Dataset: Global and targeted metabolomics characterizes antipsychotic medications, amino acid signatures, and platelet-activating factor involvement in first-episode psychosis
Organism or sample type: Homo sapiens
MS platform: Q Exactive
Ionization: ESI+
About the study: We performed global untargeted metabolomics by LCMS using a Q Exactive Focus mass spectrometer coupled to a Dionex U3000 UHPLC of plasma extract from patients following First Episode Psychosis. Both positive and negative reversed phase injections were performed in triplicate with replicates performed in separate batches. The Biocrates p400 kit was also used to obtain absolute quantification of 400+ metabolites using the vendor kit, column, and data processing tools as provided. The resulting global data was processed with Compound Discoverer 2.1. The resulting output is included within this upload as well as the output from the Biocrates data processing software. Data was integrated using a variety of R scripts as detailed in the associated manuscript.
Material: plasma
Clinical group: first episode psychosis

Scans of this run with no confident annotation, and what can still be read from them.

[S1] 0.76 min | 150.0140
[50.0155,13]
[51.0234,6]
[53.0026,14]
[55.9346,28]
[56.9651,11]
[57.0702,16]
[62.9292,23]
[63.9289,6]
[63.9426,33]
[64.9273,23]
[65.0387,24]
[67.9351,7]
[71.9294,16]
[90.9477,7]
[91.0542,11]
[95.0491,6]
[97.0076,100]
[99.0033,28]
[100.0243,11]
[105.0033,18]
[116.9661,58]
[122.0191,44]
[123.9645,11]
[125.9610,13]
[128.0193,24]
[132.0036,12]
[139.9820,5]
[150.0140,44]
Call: Neutral losses: H2O to 132.0036, CO to 122.0191.

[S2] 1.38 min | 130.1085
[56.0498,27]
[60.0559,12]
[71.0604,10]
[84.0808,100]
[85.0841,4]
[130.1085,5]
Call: Ion C4H12N5+, likely [M+H]+ of C4H11N5; structure open. Much of the strong signal is not assigned to this ion.

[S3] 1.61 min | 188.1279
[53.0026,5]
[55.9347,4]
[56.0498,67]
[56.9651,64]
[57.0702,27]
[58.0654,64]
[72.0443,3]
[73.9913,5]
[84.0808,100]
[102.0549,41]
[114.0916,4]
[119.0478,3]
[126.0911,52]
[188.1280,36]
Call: Best ion formula, uncertain: C9H18NO3+.
Peaks:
- 188.1280 = C9H18NO3+ (precursor)
- 126.0911 = C7H12NO+ (loss of C2H6O2)
- 102.0549 = C4H8NO2+ (loss of C5H10O)
- 84.0808 = C5H10N+ (loss of C4H8O3)
- 58.0654 = C3H8N+ (loss of C6H10O3)
- 57.0702 = C4H9+ (loss of C5H9NO3)
- 56.0498 = C3H6N+ (loss of C6H12O3)
- 53.0026 = C3HO+ (loss of C6H17NO2)

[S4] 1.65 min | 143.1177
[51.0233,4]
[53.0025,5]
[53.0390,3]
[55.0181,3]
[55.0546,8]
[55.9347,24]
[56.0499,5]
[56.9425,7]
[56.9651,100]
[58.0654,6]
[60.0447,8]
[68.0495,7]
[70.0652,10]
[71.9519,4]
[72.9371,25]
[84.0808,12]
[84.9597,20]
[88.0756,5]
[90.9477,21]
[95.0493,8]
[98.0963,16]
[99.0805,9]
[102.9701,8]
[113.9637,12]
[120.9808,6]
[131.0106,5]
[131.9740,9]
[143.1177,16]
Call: Best ion formula, uncertain: C7H15N2O+. May be an in-source fragment. Much of the strong signal is not assigned to this ion.

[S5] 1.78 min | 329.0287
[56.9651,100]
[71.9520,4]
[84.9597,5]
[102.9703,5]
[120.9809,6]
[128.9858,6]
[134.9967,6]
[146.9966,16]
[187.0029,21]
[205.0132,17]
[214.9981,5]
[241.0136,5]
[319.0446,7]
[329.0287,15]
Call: Likely inorganic or metal-containing ion.

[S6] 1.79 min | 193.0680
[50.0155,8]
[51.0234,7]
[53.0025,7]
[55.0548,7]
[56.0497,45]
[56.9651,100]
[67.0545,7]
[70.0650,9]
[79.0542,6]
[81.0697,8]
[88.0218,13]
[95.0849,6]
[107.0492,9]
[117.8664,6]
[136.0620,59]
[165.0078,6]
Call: Fragments with one fitting formula: 107.0492 C7H7O+, 95.0849 C7H11+, 81.0697 C6H9+, 79.0542 C6H7+, 70.0650 C4H8N+, 67.0545 C5H7+, 56.0497 C3H6N+, 55.0548 C4H7+, 51.0234 C4H3+.

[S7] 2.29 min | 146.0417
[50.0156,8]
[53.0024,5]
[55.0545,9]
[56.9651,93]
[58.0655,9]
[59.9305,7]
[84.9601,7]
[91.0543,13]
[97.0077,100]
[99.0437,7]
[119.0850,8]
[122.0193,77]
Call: Unassigned.

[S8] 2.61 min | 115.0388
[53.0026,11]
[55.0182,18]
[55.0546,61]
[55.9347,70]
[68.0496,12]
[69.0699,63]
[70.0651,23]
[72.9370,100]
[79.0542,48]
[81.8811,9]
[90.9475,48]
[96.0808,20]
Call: Neutral losses: C2H4O2 to 55.0182. Fragments with one fitting formula: 55.0546 C4H7+, 55.0182 C3H3O+.

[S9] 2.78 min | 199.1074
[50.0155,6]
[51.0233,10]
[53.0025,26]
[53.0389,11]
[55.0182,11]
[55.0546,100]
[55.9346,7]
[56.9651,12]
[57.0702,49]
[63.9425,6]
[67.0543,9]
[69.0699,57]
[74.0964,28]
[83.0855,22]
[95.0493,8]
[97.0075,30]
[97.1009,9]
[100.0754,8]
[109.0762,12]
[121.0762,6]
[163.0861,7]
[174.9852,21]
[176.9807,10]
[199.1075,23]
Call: Ion C9H15N2O3+, likely [M+H]+ of C9H14N2O3; structure open.
Peaks:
- 199.1075 = C9H15N2O3+ (precursor)
- 163.0861 = C9H11N2O+ (loss of 2 H2O)
- 121.0762 = C7H9N2+ (loss of C2H6O3)
- 109.0762 = C6H9N2+ (loss of C3H6O3)
- 100.0754 = C5H10NO+ (loss of C4H5NO2)
- 97.1009 = C7H13+ (loss of C2H2N2O3)
- 95.0493 = C6H7O+ (loss of C3H8N2O2)
- 83.0855 = C6H11+ (loss of C3H4N2O3)
- 74.0964 = C4H12N+ (loss of C5H3NO3)
- 69.0699 = C5H9+ (loss of C4H6N2O3)
- 67.0543 = C5H7+ (loss of C4H8N2O3)
- 57.0702 = C4H9+ (loss of C5H6N2O3)
- 55.0546 = C4H7+ (loss of C5H8N2O3)
- 55.0182 = C3H3O+ (loss of C6H12N2O2)
- 53.0389 = C4H5+ (loss of C5H10N2O3)
- 53.0025 = C3HO+ (loss of C6H14N2O2)
- 51.0233 = C4H3+ (loss of C5H12N2O3)

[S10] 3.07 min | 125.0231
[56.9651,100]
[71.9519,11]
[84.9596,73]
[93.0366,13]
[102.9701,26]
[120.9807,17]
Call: Likely inorganic or metal-containing ion.

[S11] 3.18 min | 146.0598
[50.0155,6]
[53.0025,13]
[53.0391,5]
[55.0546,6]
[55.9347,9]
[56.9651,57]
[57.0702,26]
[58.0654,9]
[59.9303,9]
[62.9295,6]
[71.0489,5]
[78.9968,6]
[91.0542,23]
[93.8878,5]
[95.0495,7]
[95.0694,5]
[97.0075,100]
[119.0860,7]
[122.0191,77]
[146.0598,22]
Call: Ion formula C9H8NO+; adduct and structure open. Much of the strong signal is not assigned to this ion.

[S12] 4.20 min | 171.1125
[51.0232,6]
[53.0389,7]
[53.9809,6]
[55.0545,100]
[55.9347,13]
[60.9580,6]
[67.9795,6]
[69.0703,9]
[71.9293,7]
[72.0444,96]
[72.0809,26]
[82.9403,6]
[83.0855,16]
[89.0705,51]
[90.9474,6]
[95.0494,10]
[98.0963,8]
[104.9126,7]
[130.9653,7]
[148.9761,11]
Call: Ion C8H15N2O2+, likely [M+H]+ of C8H14N2O2; structure open.
Chance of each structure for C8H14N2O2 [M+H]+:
- 2-methyl-5-propan-2-yl-2,5-dihydropyrazine-3,6-diol, CC1N=C(O)C(C(C)C)N=C1O, p=44%
- 3-ethyl-3,6-dimethylpiperazine-2,5-dione, CCC1(C)NC(=O)C(C)NC1=O, p=4%
- other, p=52%
Peaks:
- 98.0963 = C6H12N+ (loss of C2H3NO2)
- 95.0494 = C6H7O+ (loss of C2H8N2O)
- 89.0705 = C3H9N2O+ (loss of C5H6O)
- 83.0855 = C6H11+ (loss of C2H4N2O2)
- 72.0809 = C4H10N+ (loss of C4H5NO2)
- 72.0444 = C3H6NO+ (loss of C5H9NO)
- 69.0703 = C5H9+ (loss of C3H6N2O2)
- 55.0545 = C4H7+ (loss of C4H8N2O2)
- 53.0389 = C4H5+ (loss of C4H10N2O2)
- 51.0232 = C4H3+ (loss of C4H12N2O2)

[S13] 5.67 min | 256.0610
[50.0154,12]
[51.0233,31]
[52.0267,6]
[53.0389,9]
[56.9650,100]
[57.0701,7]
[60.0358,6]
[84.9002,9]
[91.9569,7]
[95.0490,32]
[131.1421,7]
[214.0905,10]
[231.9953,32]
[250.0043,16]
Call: Fragments with one fitting formula: 53.0389 C4H5+, 51.0233 C4H3+.

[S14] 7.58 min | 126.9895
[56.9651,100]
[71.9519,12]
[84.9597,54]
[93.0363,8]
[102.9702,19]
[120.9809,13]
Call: Likely inorganic or metal-containing ion.

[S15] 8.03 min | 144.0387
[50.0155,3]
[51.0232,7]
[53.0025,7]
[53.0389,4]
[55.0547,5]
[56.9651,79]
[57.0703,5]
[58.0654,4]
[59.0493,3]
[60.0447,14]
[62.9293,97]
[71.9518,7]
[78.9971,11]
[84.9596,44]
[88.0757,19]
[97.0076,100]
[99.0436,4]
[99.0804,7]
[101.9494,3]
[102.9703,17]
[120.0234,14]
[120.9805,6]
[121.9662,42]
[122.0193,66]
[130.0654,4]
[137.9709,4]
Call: Fragments with one fitting formula: 60.0447 C2H6NO+.

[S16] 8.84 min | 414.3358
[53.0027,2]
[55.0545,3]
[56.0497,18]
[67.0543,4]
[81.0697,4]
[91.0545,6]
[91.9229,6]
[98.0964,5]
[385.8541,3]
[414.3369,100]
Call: Ion C27H44NO2+, likely [M+H]+ of C27H43NO2; structure open.
Chance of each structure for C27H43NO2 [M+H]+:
- Ebeiedinone, CC1CCC2C(C)C3CCC4C(CC5C4CC(=O)C4CC(O)CCC45C)C3CN2C1, p=47%
- Isorubijervine, CC1CCC2C(C)C3C(CC4C5CC=C6CC(O)CCC6(C)C5CCC43CO)N2C1, p=9%
- Etioline, CC1CCC(C(C)C2C(O)CC3C4CC=C5CC(O)CCC5(C)C4CCC32C)=NC1, p=4%
- other, p=40%
Peaks:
- 414.3369 = C27H44NO2+ (precursor)
- 98.0964 = C6H12N+
- 91.0545 = C7H7+
- 81.0697 = C6H9+
- 67.0543 = C5H7+
- 56.0497 = C3H6N+
- 55.0545 = C4H7+
- 53.0027 = C3HO+

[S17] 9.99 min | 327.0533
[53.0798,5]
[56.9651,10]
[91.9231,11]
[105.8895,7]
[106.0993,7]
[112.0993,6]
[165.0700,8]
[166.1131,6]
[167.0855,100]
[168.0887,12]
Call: Tentative formulas, best first: C14H13ClFN2O4+, score 0.39.

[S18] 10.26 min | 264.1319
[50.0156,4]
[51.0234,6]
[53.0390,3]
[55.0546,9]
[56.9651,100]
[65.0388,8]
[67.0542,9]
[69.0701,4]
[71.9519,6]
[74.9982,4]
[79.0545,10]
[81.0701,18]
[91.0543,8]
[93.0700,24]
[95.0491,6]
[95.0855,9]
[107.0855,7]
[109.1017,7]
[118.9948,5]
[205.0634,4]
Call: Fragments with one fitting formula: 109.1017 C8H13+, 107.0855 C8H11+, 95.0855 C7H11+, 95.0491 C6H7O+, 93.0700 C7H9+, 91.0543 C7H7+, 81.0701 C6H9+, 79.0545 C6H7+, 67.0542 C5H7+, 65.0388 C5H5+, 55.0546 C4H7+, 51.0234 C4H3+.

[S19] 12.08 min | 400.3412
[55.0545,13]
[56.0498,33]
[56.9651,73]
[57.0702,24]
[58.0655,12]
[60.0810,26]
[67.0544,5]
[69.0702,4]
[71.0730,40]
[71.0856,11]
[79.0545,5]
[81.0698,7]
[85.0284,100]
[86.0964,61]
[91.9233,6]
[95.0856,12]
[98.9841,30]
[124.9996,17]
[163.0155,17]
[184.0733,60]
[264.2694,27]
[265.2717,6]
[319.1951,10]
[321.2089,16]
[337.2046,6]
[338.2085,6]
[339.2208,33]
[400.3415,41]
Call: Fragments with one fitting formula: 95.0856 C7H11+, 86.0964 C5H12N+, 85.0284 C4H5O2+, 81.0698 C6H9+, 79.0545 C6H7+, 71.0856 C5H11+, 60.0810 C3H10N+, 58.0655 C3H8N+, 57.0702 C4H9+, 56.0498 C3H6N+, 55.0545 C4H7+. Possible markers: 85.0284 (the acylcarnitine marker).
